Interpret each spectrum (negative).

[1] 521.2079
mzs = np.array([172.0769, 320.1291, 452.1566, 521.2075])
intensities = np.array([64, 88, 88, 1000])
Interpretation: Likely formula C32H30N2O5 ([M-H]-, ion C32H29N2O5-). This scan alone may not settle the call.
Peak formulas, by exact mass: 521.2075 = C32H29N2O5- (precursor) | 320.1291 = C20H18NO3- | 172.0769 = C11H10NO-

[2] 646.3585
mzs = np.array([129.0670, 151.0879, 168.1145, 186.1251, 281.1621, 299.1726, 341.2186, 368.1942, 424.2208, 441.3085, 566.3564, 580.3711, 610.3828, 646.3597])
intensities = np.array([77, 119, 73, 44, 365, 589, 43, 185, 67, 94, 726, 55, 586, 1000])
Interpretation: Likely formula C30H53N5O8 ([M+Cl]-, ion C30H53ClN5O8-). Likely class: Peptidomimetics.
Peak formulas, by exact mass: 646.3597 = C30H53ClN5O8- (precursor) | 610.3828 = C30H52N5O8- loss of HCl | 580.3711 = C29H50N5O7- loss of CH3ClO | 441.3085 = C22H41N4O5- | 368.1942 = C16H26N5O5- | 299.1726 = C13H23N4O4- | 281.1621 = C13H21N4O3- | 186.1251 = C8H16N3O2- | 168.1145 = C8H14N3O- | 151.0879 = C8H11N2O- | 129.0670 = C5H9N2O2-

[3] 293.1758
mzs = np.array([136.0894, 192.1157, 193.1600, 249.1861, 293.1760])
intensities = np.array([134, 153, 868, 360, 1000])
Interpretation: Likely formula C17H26O4 ([M-H]-, ion C17H25O4-).
Peak formulas, by exact mass: 293.1760 = C17H25O4- (precursor) | 249.1861 = C16H25O2- loss of CO2 | 193.1600 = C13H21O- | 192.1157 = C12H16O2-• | 136.0894 = C9H12O-•

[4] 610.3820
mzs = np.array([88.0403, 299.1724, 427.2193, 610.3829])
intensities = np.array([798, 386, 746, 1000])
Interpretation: Likely formula C30H53N5O8 ([M-H]-, ion C30H52N5O8-).
Peak formulas, by exact mass: 610.3829 = C30H52N5O8- (precursor) | 427.2193 = C19H31N4O7- | 88.0403 = C3H6NO2-

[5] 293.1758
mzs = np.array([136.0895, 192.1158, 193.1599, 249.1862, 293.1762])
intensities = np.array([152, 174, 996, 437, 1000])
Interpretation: Likely formula C17H26O4 ([M-H]-, ion C17H25O4-).
Peak formulas, by exact mass: 293.1762 = C17H25O4- (precursor) | 249.1862 = C16H25O2- loss of CO2 | 193.1599 = C13H21O- | 192.1158 = C12H16O2-• | 136.0895 = C9H12O-•

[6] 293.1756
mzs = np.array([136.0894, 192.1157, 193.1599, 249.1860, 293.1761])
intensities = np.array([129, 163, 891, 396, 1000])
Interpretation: Likely formula C17H26O4 ([M-H]-, ion C17H25O4-).
Peak formulas, by exact mass: 293.1761 = C17H25O4- (precursor) | 249.1860 = C16H25O2- loss of CO2 | 193.1599 = C13H21O- | 192.1157 = C12H16O2-• | 136.0894 = C9H12O-•

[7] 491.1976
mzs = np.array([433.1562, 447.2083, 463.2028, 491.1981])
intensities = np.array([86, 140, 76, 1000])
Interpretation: Likely formula C31H28N2O4 ([M-H]-, ion C31H27N2O4-).
Peak formulas, by exact mass: 491.1981 = C31H27N2O4- (precursor) | 463.2028 = C30H27N2O3- loss of CO | 447.2083 = C30H27N2O2- loss of CO2 | 433.1562 = C28H21N2O3- loss of C3H6O

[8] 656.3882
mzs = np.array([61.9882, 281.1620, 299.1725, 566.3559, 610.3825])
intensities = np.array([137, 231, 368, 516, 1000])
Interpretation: Best ion formula, uncertain: C31H54N5O10-.
Peak formulas, by exact mass: 610.3825 = C30H52N5O8- loss of CH2O2 | 566.3559 = C28H48N5O7- loss of C3H6O3 | 299.1725 = C13H23N4O4- | 281.1620 = C13H21N4O3-

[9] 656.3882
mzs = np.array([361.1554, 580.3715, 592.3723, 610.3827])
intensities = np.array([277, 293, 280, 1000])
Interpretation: Best ion formula, uncertain: C31H54N5O10-.
Peak formulas, by exact mass: 610.3827 = C30H52N5O8- loss of CH2O2 | 592.3723 = C30H50N5O7- loss of CH2O2 + H2O | 580.3715 = C29H50N5O7- loss of C2H4O3

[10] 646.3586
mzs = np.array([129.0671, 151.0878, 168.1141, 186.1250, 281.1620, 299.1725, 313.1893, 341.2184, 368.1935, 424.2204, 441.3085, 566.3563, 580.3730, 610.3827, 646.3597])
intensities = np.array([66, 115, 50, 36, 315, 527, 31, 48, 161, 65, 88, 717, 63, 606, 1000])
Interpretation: Likely formula C30H53N5O8 ([M+Cl]-, ion C30H53ClN5O8-). Likely class: Peptidomimetics.
Peak formulas, by exact mass: 646.3597 = C30H53ClN5O8- (precursor) | 610.3827 = C30H52N5O8- loss of HCl | 580.3730 = C29H50N5O7- loss of CH3ClO | 441.3085 = C22H41N4O5- | 424.2204 = C19H30N5O6- | 368.1935 = C16H26N5O5- | 341.2184 = C15H33O8- | 299.1725 = C13H23N4O4- | 281.1620 = C13H21N4O3- | 186.1250 = C8H16N3O2- | 168.1141 = C8H14N3O- | 151.0878 = C8H11N2O- | 129.0671 = C5H9N2O2-

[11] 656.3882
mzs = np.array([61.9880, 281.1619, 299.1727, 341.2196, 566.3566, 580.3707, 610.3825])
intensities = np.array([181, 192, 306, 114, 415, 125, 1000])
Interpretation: Best ion formula, uncertain: C31H54N5O10-.
Peak formulas, by exact mass: 610.3825 = C30H52N5O8- loss of CH2O2 | 580.3707 = C29H50N5O7- loss of C2H4O3 | 566.3566 = C28H48N5O7- loss of C3H6O3 | 341.2196 = C16H29N4O4- | 299.1727 = C13H23N4O4- | 281.1619 = C13H21N4O3-

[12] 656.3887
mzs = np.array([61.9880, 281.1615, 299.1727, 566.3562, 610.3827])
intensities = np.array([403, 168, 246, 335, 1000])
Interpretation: Best ion formula, uncertain: C31H54N5O10-.
Peak formulas, by exact mass: 610.3827 = C30H52N5O8- loss of CH2O2 | 566.3562 = C28H48N5O7- loss of C3H6O3 | 299.1727 = C13H23N4O4-

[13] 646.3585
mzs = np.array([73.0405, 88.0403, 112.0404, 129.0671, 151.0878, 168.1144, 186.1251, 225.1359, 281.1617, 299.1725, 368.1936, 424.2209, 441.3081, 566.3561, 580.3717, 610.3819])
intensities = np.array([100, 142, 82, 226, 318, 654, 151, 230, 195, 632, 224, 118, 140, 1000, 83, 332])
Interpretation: Likely formula C30H53N5O8 ([M+Cl]-, ion C30H53ClN5O8-). Likely class: Peptidomimetics.
Peak formulas, by exact mass: 610.3819 = C30H52N5O8- loss of HCl | 580.3717 = C29H50N5O7- loss of CH3ClO | 566.3561 = C28H48N5O7- loss of C2H5ClO | 441.3081 = C22H41N4O5- | 368.1936 = C16H26N5O5- | 299.1725 = C13H23N4O4- | 225.1359 = C10H17N4O2- | 186.1251 = C8H16N3O2- | 168.1144 = C8H14N3O- | 151.0878 = C8H11N2O- | 129.0671 = C5H9N2O2- | 112.0404 = C5H6NO2- | 88.0403 = C3H6NO2- | 73.0405 = C2H5N2O-

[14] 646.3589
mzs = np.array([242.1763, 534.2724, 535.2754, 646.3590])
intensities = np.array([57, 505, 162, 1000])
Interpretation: Likely formula C30H53N5O8 ([M+Cl]-, ion C30H53ClN5O8-). Likely class: Peptidomimetics. This scan alone may not settle the call.
Peak formulas, by exact mass: 646.3590 = C30H53ClN5O8- (precursor) | 534.2724 = C25H43ClN2O8-• | 242.1763 = C13H24NO3-

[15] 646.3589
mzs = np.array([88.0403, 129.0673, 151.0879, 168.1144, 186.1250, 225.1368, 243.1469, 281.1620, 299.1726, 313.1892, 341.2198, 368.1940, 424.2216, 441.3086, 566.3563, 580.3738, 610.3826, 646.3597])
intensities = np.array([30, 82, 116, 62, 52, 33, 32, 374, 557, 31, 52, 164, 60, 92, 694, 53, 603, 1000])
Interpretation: Likely formula C30H53N5O8 ([M+Cl]-, ion C30H53ClN5O8-). Likely class: Peptidomimetics.
Peak formulas, by exact mass: 646.3597 = C30H53ClN5O8- (precursor) | 610.3826 = C30H52N5O8- loss of HCl | 580.3738 = C29H50N5O7- loss of CH3ClO | 441.3086 = C22H41N4O5- | 368.1940 = C16H26N5O5- | 341.2198 = C16H29N4O4- | 299.1726 = C13H23N4O4- | 281.1620 = C13H21N4O3- | 243.1469 = C10H19N4O3- | 186.1250 = C8H16N3O2- | 168.1144 = C8H14N3O- | 151.0879 = C8H11N2O- | 129.0673 = C5H9N2O2- | 88.0403 = C3H6NO2-
